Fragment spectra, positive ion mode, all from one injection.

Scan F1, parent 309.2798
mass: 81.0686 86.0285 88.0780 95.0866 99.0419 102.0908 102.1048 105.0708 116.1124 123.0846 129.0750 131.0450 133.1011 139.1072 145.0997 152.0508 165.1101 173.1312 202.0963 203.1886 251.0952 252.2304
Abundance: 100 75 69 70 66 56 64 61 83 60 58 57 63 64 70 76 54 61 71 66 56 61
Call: Ion formula probably C20H37O2+. Much of the strong signal is not assigned to this ion. RT 579 s.

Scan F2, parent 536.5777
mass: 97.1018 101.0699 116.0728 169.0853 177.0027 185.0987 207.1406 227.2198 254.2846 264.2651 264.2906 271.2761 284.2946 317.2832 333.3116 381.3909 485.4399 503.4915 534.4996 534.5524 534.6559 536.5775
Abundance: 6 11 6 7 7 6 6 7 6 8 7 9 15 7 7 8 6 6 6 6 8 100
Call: Ion formula probably C36H74NO+. This scan alone may not settle the call. RT 592 s.

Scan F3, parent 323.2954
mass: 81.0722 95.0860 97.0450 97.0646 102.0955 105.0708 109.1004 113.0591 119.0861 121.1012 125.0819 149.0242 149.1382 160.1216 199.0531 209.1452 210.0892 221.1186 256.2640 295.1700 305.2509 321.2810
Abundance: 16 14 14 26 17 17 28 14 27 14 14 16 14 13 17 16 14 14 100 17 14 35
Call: Ion formula probably C21H39O2+. This spectrum alone may not be enough to confirm it. Much of the strong signal is not assigned to this ion. RT 581 s.

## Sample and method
Mass spectrometer: maXis
Run type: blank
Title: WinCF pH Experiments
Tags: cystic fibrosis
Accession: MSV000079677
